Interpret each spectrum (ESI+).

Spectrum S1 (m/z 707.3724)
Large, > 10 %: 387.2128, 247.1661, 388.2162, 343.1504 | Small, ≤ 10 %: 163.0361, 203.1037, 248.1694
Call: Ranked ion formulas (unconfirmed): C39H56NaO10+ 0.10. tR 273 s.

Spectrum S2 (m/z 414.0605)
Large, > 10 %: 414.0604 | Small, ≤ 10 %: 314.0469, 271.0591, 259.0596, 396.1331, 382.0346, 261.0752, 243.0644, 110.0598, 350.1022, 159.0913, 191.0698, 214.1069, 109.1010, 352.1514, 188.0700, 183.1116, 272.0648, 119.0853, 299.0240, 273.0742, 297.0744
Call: Ion C18H17NNaO7S+, likely [M+Na]+ of C18H17NO7S; structure open. Another ion of the same compound would help confirm this. Estimated probability 0.72. tR 270 s.
Assigned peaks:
  109.1010 C8H13+
  110.0598 C6H8NO+
  119.0853 C9H11+
  188.0700 C11H10NO2+
  191.0698 C11H11O3+
  243.0644 C14H11O4+
  259.0596 C14H11O5+
  261.0752 C14H13O5+
  271.0591 C15H11O5+
  273.0742 C15H13O5+
  297.0744 C17H13O5+
  299.0240 C15H9NO4S+•
  314.0469 C16H12NO4S+
  382.0346 C17H13NNaO6S+ (CH4O lost)
  414.0604 C18H17NNaO7S+ (precursor)

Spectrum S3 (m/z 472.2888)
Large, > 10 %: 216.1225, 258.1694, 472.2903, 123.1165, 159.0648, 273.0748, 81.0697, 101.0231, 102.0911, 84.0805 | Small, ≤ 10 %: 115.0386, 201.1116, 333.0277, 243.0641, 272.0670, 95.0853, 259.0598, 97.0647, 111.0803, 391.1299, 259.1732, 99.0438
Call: Tentative composition C24H42NO8+. A better scan would help confirm this. Estimated probability 0.78. tR 274 s.
Assigned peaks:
  81.0697 C6H9+
  84.0805 C5H10N+
  95.0853 C7H11+
  97.0647 C6H9O+
  99.0438 C5H7O2+
  101.0231 C4H5O3+
  102.0911 C5H12NO+
  111.0803 C7H11O+
  115.0386 C5H7O3+
  123.1165 C9H15+
  159.0648 C7H11O4+
  201.1116 C10H17O4+
  216.1225 C10H18NO4+
  243.0641 C14H11O4+
  258.1694 C13H24NO4+
  259.0598 C14H11O5+
  472.2903 C24H42NO8+ (precursor)

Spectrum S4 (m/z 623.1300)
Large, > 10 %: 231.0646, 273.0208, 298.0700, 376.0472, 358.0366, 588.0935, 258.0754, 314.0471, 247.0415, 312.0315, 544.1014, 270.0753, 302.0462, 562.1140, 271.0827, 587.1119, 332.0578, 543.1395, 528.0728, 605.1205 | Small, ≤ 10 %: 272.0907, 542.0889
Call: Losses from the precursor: H2O to 605.1205, H2O + NH3 to 588.0935. tR 278 s.

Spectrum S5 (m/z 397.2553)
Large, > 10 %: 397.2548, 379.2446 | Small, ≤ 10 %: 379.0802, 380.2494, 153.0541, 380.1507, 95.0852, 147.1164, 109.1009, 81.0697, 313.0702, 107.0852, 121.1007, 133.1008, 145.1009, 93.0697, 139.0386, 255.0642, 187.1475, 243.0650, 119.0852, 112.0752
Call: Ion C20H38NaO6+, likely [M+Na]+ of C20H38O6; structure open. Estimated probability 0.88. tR 278 s.
Assigned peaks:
  81.0697 C6H9+
  93.0697 C7H9+
  95.0852 C7H11+
  107.0852 C8H11+
  109.1009 C8H13+
  119.0852 C9H11+
  121.1007 C9H13+
  133.1008 C10H13+
  139.0386 C7H7O3+
  145.1009 C11H13+
  147.1164 C11H15+
  153.0541 C8H9O3+
  187.1475 C14H19+
  379.2446 C20H36NaO5+ (H2O lost)
  397.2548 C20H38NaO6+ (precursor)

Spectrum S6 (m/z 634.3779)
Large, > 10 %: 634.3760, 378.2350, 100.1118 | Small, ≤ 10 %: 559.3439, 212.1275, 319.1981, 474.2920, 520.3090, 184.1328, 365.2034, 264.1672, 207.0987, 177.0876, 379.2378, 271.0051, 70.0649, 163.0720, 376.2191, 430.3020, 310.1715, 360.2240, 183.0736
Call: Ion C30H53N5NaO8+, likely [M+Na]+ of C30H53N5O8; structure open. Estimated probability 0.81. tR 276 s.
Assigned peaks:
  70.0649 C4H8N+
  100.1118 C6H14N+
  163.0720 C8H12NaO2+
  177.0876 C9H14NaO2+
  183.0736 C6H12N2NaO3+
  184.1328 C10H18NO2+
  207.0987 C10H16NaO3+
  212.1275 C11H18NO3+
  264.1672 C12H23N3NaO2+
  310.1715 C10H24N5O6+
  319.1981 C16H28N2NaO3+
  365.2034 C17H30N2NaO5+
  520.3090 C24H43N5NaO6+
  559.3439 C28H48N4NaO6+ (C2H5NO2 lost)
  634.3760 C30H53N5NaO8+ (precursor)

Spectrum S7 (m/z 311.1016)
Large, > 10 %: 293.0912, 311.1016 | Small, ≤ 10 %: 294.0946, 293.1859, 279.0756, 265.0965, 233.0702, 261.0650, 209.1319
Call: Ion C17H15N2O4+, likely [M+H]+ of C17H14N2O4; structure open. Estimated probability 0.84. tR 279 s.
Chance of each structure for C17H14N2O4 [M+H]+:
  0.41 COc1cc(C=Cc2nc3c(C(=O)O)cccc3[nH]2)ccc1O
  0.59 not listed
Assigned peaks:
  293.0912 C17H13N2O3+ (H2O lost)
  311.1016 C17H15N2O4+ (precursor)

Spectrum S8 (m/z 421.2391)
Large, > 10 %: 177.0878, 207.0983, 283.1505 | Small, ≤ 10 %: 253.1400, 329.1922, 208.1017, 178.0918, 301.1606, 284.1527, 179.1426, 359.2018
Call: [M+H]+ of C16H32N6O7, probably COCOCN(COC)c1nc(N(COC)COC)nc(N(COC)COC)n1. Class: Organonitrogen compounds. Estimated probability 0.76. tR 273 s.
Chance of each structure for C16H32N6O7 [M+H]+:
  0.76 COCOCN(COC)c1nc(N(COC)COC)nc(N(COC)COC)n1
  0.24 not listed
Assigned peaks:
  177.0878 C7H9N6+
  207.0983 C8H11N6O+
  301.1606 C11H21N6O4+
  329.1922 C13H25N6O4+ (C3H8O3 lost)

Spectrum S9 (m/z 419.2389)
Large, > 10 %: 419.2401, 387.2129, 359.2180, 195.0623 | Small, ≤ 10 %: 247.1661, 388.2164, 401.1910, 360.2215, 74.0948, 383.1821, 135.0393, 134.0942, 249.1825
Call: Tentative composition C22H36NaO6+. Estimated probability 0.79. tR 276 s.
Assigned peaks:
  195.0623 C8H12NaO4+
  247.1661 C14H24NaO2+
  359.2180 C20H32NaO4+ (C2H4O2 lost)
  387.2129 C21H32NaO5+ (CH4O lost)
  419.2401 C22H36NaO6+ (precursor)

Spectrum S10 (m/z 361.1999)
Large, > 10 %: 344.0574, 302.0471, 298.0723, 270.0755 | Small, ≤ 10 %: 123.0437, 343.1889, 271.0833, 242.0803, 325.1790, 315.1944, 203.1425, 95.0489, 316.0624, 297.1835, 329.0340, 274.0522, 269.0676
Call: Composition C21H29O5+; not identified further. A better scan would help confirm this. Some main peaks are unassigned, so the spectrum may be mixed. tR 275 s.

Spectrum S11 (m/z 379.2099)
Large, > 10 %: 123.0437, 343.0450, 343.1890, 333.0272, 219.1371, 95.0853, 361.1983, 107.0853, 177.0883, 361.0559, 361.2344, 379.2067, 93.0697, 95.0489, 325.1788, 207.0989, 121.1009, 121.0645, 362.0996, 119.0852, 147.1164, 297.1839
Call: Ion C21H31O6+, likely [M+H]+ of C21H30O6; structure open. Estimated probability 0.79. tR 273 s.
Assigned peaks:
  93.0697 C7H9+
  95.0489 C6H7O+
  95.0853 C7H11+
  107.0853 C8H11+
  119.0852 C9H11+
  121.0645 C8H9O+
  121.1009 C9H13+
  123.0437 C7H7O2+
  147.1164 C11H15+
  219.1371 C14H19O2+
  297.1839 C20H25O2+ (CH6O4 lost)
  325.1788 C21H25O3+ (3 H2O lost)
  343.1890 C21H27O4+ (2 H2O lost)
  379.2067 C21H31O6+ (precursor)

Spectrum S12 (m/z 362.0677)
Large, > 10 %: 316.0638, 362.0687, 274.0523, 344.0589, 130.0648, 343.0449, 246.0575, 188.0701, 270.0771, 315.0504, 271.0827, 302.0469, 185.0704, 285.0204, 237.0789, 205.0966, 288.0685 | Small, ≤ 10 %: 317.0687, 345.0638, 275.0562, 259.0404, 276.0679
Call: Ion C17H16NO6S+, likely [M+H]+ of C17H15NO6S; structure open. A better scan would help confirm this. Estimated probability 0.83. tR 271 s.
Assigned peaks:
  130.0648 C9H8N+
  188.0701 C11H10NO2+
  246.0575 C13H12NO2S+
  271.0827 C15H13NO4+•
  274.0523 C14H12NO3S+ (C3H4O3 lost)
  276.0679 C14H14NO3S+ (C3H2O3 lost)
  285.0204 C15H9O4S+ (C2H7NO2 lost)
  288.0685 C15H14NO3S+ (C2H2O3 lost)
  302.0469 C15H12NO4S+ (C2H4O2 lost)
  316.0638 C16H14NO4S+ (CH2O2 lost)
  344.0589 C17H14NO5S+ (H2O lost)
  362.0687 C17H16NO6S+ (precursor)

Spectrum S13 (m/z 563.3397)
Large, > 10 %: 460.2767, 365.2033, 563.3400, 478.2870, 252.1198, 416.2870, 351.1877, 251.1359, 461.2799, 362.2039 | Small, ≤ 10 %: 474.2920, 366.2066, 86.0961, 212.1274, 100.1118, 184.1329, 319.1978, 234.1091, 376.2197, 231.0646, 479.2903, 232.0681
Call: Ion C27H48N4NaO7+, likely [M+Na]+ of C27H48N4O7; structure open. Estimated probability 0.81. tR 277 s.
Assigned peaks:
  86.0961 C5H12N+
  100.1118 C6H14N+
  184.1329 C10H18NO2+
  212.1274 C11H18NO3+
  231.0646 C13H11O4+
  234.1091 C11H17NNaO3+
  251.1359 C11H20N2NaO3+
  252.1198 C11H19NNaO4+
  319.1978 C16H28N2NaO3+
  362.2039 C17H29N3NaO4+
  376.2197 C18H31N3NaO4+
  416.2870 C22H39N3NaO3+
  460.2767 C23H39N3NaO5+
  474.2920 C24H41N3NaO5+ (C3H7NO2 lost)
  478.2870 C23H41N3NaO6+ (C4H7NO lost)
  563.3400 C27H48N4NaO7+ (precursor)

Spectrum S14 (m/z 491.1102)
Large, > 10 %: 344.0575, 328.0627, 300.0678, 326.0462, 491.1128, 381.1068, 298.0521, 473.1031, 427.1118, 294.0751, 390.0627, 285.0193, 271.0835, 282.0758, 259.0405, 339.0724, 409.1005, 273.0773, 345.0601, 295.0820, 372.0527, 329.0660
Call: Likely iron adduct ion: FeC15H33NO11S+. Estimated probability 0.74. tR 275 s.

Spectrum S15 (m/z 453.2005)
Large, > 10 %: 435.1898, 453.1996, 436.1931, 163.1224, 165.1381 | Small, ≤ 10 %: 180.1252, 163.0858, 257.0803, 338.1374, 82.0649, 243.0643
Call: Tentative composition C25H29N2O6+. A better scan would help confirm this. Estimated probability 0.80. tR 270 s.
Assigned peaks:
  163.1224 C10H15N2+
  165.1381 C10H17N2+
  435.1898 C25H27N2O5+ (H2O lost)
  453.1996 C25H29N2O6+ (precursor)

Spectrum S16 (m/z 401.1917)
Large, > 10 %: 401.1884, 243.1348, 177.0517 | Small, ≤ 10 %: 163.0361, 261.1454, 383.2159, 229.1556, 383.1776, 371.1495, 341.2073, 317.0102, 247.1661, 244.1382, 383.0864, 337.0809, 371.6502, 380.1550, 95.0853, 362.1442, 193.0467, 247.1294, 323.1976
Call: Ranked ion formulas (unconfirmed): C21H30NaO6+ 0.53. If right, neutral C21H30O6, [M+Na]+. If C21H30NaO6+: main product ions: 323.1976 C20H28NaO2+, 261.1454 C14H22NaO3+, 247.1661 C14H24NaO2+, 247.1294 C13H20NaO3+, 243.1348 C14H20NaO2+, 229.1556 C14H22NaO+, 193.0467 C8H10NaO4+, 177.0517 C8H10NaO3+, 163.0361 C7H8NaO3+, 95.0853 C7H11+. tR 274 s.

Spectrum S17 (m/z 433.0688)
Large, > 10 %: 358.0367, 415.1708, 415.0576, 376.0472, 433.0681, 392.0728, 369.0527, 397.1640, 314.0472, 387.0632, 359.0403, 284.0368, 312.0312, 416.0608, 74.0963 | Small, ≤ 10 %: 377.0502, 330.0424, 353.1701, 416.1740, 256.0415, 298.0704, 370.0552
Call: Ion C19H17N2O8S+, likely [M+H]+ of C19H16N2O8S; structure open. A better scan would help confirm this. Estimated probability 0.72. tR 280 s.
Assigned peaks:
  256.0415 C14H10NO2S+
  284.0368 C15H10NO3S+
  298.0704 C16H12NO5+
  312.0312 C16H10NO4S+
  314.0472 C16H12NO4S+
  330.0424 C16H12NO5S+
  358.0367 C17H12NO6S+ (C2H5NO2 lost)
  369.0527 C18H13N2O5S+ (CH2O2 + H2O lost)
  376.0472 C17H14NO7S+ (C2H3NO lost)
  387.0632 C18H15N2O6S+ (CH2O2 lost)
  415.0576 C19H15N2O7S+ (H2O lost)
  433.0681 C19H17N2O8S+ (precursor)

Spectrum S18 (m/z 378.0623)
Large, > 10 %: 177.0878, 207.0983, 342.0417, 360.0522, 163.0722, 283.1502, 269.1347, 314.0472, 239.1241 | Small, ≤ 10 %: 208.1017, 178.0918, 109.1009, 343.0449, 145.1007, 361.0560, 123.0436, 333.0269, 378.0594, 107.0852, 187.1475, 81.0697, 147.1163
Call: Losses from the precursor: H2O to 360.0522, 2 H2O to 342.0417, CH2O2 + H2O to 314.0472. By mass alone: 145.1007 C11H13+, 123.0436 C7H7O2+, 109.1009 C8H13+. tR 271 s.

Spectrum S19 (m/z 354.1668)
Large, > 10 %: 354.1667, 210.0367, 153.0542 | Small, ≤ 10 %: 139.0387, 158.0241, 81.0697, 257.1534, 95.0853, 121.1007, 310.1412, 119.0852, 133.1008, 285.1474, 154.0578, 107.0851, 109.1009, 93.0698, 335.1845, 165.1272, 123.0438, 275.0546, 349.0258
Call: Tentative composition C19H25NNaO4+. Another ion of the same compound would help confirm this. Estimated probability 0.81. tR 280 s.
Assigned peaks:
  81.0697 C6H9+
  93.0698 C7H9+
  95.0853 C7H11+
  107.0851 C8H11+
  109.1009 C8H13+
  119.0852 C9H11+
  121.1007 C9H13+
  123.0438 C7H7O2+
  133.1008 C10H13+
  139.0387 C7H7O3+
  153.0542 C8H9O3+
  165.1272 C11H17O+
  257.1534 C17H21O2+ (C2H4NNaO2 lost)
  285.1474 C18H21O3+ (CH4NNaO lost)
  310.1412 C17H21NNaO3+ (C2H4O lost)
  354.1667 C19H25NNaO4+ (precursor)

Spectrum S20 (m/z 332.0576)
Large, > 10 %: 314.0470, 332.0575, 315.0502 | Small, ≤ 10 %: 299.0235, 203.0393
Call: Tentative composition C16H14NO5S+. Estimated probability 0.51. tR 278 s.
Chance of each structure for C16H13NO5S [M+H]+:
  0.17 Altenusinoide B, COc1cc(O)c(C(=O)O)c(-c2cc(O)c3ncsc3c2C)c1
  0.10 Altenusinoide A, COc1cc(O)c(C(=O)O)c(-c2c(C)cc(O)c3ncsc23)c1
  0.73 not listed
Assigned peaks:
  314.0470 C16H12NO4S+ (H2O lost)
  332.0575 C16H14NO5S+ (precursor)

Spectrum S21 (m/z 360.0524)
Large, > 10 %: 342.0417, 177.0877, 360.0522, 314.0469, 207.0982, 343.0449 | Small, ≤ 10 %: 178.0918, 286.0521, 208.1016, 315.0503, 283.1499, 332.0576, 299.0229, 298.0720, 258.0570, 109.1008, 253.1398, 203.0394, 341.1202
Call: Ion C17H14NO6S+, likely [M+H]+ of C17H13NO6S; structure open. tR 271 s.

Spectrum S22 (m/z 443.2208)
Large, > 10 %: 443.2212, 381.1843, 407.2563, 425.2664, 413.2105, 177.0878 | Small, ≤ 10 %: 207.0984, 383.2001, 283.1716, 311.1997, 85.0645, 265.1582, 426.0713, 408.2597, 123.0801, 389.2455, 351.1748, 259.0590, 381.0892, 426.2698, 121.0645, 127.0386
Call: [M+Na]+ of C16H32N6O7; a weak lead is COCOCN(COC)c1nc(N(COC)COC)nc(N(COC)COC)n1 or something close to it. Estimated probability 0.51. tR 273 s.
Chance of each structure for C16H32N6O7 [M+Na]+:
  0.19 COCOCN(COC)c1nc(N(COC)COC)nc(N(COC)COC)n1
  0.04 COCN(COC)c1nc(N(COC)COC)nc(N(COC)COCCO)n1 (in silico)
  0.77 not listed
Assigned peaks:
  85.0645 C5H9O+
  121.0645 C8H9O+
  123.0801 C8H11O+
  127.0386 C6H7O3+
  283.1716 C8H23N6O5+
  351.1748 C13H24N6NaO4+ (C3H8O3 lost)
  381.1843 C14H26N6NaO5+ (C2H6O2 lost)
  383.2001 C14H28N6NaO5+ (C2H4O2 lost)
  413.2105 C15H30N6NaO6+ (CH2O lost)
  443.2212 C16H32N6NaO7+ (precursor)

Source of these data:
Sample origin: Alternaria
Instrument: Q Exactive
Material: fungal culture extract
Extract: ethyl acetate
Method: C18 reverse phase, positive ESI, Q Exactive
Time: 3 weeks
Data set: Chemical and Genetic Fungal Diversity
Keywords: LCMS, ALTERNARIA
